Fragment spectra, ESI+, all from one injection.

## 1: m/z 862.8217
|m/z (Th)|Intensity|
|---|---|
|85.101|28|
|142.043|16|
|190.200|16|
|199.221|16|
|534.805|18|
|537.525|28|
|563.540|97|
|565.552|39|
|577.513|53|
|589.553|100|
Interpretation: C55H108NO5+; most likely C55H104O5 as [M+NH4]+. No structure assigned. Class: Glycerolipids. This scan alone may not settle the call.
Peak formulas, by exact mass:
- 85.101 C6H13+
- 537.525 C35H69O3+
- 563.540 C37H71O3+
- 565.552 C37H73O3+
- 589.553 C39H73O3+

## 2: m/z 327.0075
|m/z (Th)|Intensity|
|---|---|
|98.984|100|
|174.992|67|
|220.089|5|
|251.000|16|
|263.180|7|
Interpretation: Tentative composition C9H19Cl3O4P+.
Possible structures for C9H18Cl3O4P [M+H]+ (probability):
- Tris(2-chloropropyl) phosphate, CC(Cl)COP(=O)(OCC(C)Cl)OCC(C)Cl, p=39%
- Tris(1-chloro-2-propyl)phosphate, CC(CCl)OP(=O)(OC(C)CCl)OC(C)CCl, p=17%
- bis(1-chloropropan-2-yl) 2-chloropropyl phosphate, CC(Cl)COP(=O)(OC(C)CCl)OC(C)CCl, p=6%
- 1-chloropropan-2-yl bis(2-chloropropyl) phosphate, CC(Cl)COP(=O)(OCC(C)Cl)OC(C)CCl, p=4%
- Tris(3-chloropropyl) phosphate, O=P(OCCCCl)(OCCCCl)OCCCCl, p=4%
- something else, p=30%

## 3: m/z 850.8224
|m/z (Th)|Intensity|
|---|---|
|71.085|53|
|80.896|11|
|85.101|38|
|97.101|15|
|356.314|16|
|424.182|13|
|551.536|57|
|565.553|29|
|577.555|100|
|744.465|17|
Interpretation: Tentative composition C54H108NO5+.
Peak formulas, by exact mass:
- 71.085 C5H11+
- 85.101 C6H13+
- 97.101 C7H13+
- 356.314 C21H42NO3+
- 551.536 C36H71O3+
- 565.553 C37H73O3+
- 577.555 C38H73O3+

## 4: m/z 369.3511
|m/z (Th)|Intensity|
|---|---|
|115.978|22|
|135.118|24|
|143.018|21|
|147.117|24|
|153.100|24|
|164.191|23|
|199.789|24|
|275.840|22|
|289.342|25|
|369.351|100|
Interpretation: The ion is C27H45+. This scan alone may not settle the call. Some main peaks are unassigned, so the spectrum may be mixed.

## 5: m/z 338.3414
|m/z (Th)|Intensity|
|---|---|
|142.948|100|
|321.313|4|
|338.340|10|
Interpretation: Tentative composition C22H44NO+. Some main peaks are unassigned, so the spectrum may be mixed.

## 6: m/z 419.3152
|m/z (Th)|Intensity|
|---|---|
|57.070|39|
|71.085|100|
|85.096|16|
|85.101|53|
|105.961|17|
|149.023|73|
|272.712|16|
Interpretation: Tentative formulas, best first: C26H43O4+ (score 0.86, explains 72%). If right, neutral C26H42O4, [M+H]+. Assuming C26H43O4+: fragments: 149.023 C8H5O3+, 85.101 C6H13+, 71.085 C5H11+, 57.070 C4H9+. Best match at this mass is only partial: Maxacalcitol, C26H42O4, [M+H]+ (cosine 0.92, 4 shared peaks).

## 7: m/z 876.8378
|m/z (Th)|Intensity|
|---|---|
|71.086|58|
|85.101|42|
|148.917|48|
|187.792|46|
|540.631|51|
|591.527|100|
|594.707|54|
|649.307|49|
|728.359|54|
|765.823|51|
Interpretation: Tentative composition C56H110NO5+.

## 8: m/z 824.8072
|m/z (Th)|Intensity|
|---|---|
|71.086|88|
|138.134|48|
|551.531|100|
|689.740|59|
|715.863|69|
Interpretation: Tentative composition C52H106NO5+.

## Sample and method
Organism: Homo sapiens
MS platform: Thermo Q Exactive Orbitrap
Sample metadata: genotype: empty vector control; strain: CWR22res; material: prostate cancer cells; extract: butanol-methanol 1:1; chromatography: Reversed phase; Acquity CSH C18 (100 x 2.1mm, 1.7um); condition: CWR22res_EV
Dataset: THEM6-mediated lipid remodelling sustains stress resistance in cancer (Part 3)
